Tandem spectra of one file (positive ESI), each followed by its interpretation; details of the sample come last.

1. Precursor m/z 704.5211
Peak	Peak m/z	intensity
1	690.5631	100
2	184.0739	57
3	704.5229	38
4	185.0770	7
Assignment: Ion formula probably C38H75NO8P+. Some main peaks are unassigned, so the spectrum may be mixed. RT = 335 s

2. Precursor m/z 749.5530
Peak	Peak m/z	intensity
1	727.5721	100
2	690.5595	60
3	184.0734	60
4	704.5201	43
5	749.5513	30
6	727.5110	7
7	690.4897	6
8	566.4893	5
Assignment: Ion formula probably C41H79N2NaO6P+. Another ion of the same compound would help confirm this. RT = 336 s.
Peaks:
- 704.5201: C39H74N2NaO5P+•
- 749.5513: precursor

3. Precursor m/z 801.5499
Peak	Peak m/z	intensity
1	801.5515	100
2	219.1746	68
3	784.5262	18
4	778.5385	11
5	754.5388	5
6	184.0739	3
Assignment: Tentatively Irganox 3114, CC(C)(C)c1cc(Cn2c(=O)n(Cc3cc(C(C)(C)C)c(O)c(C(C)(C)C)c3)c(=O)n(Cc3cc(C(C)(C)C)c(O)c(C(C)(C)C)c3)c2=O)cc(C(C)(C)C)c1O or a related isomer (C48H69N3O6, [M+NH4]+). Likely class: Benzene and substituted derivatives. RT = 336 s.
Chance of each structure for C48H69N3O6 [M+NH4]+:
- Irganox 3114, CC(C)(C)c1cc(Cn2c(=O)n(Cc3cc(C(C)(C)C)c(O)c(C(C)(C)C)c3)c(=O)n(Cc3cc(C(C)(C)C)c(O)c(C(C)(C)C)c3)c2=O)cc(C(C)(C)C)c1O, p=49%
- something else, p=51%
Peaks:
- 219.1746: C15H23O+
- 784.5262: C48H70N3O6+ (NH3 lost)
- 801.5515: precursor

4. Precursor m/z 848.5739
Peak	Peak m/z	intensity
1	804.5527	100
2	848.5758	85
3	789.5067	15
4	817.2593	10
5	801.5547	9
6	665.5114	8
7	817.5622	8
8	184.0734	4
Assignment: Ion formula probably C46H84NNaO9P+. A better scan would help confirm this. RT = 337 s

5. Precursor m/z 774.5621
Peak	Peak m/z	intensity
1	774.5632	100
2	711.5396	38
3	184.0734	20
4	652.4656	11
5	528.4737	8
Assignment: Ion formula probably C42H81NO9P+. Likely class: Glycerophospholipids. RT = 339 s.
Peaks:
- 184.0734: C5H15NO4P+
- 774.5632: precursor

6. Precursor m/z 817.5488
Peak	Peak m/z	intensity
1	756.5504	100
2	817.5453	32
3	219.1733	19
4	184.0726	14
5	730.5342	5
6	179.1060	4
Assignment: Ion formula probably C46H78N2O8P+. A better scan would help confirm this. RT = 349 s

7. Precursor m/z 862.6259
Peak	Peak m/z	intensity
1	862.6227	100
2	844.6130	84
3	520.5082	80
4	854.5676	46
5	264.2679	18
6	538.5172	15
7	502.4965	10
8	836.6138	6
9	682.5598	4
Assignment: A weak lead: Hex2Cer 34:1;O2, C46H87NO13, [M+H]+. RT = 350 s.
Peaks:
- 264.2679: C18H34N+
- 502.4965: C34H64NO+
- 520.5082: C34H66NO2+
- 538.5172: C34H68NO3+
- 682.5598: C40H76NO7+
- 836.6138: C44H86NO13+ (C2H2 lost)
- 844.6130: C46H86NO12+ (H2O lost)
- 862.6227: precursor

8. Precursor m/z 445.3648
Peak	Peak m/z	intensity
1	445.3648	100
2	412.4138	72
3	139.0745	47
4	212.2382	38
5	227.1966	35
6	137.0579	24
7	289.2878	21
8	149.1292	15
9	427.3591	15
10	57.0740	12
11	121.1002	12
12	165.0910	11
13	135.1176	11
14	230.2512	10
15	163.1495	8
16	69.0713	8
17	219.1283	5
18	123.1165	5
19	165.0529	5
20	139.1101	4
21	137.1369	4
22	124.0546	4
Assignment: The ion is C29H49O3+. A better scan would help confirm this. RT = 351 s

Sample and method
Run type: pooled QC
Title: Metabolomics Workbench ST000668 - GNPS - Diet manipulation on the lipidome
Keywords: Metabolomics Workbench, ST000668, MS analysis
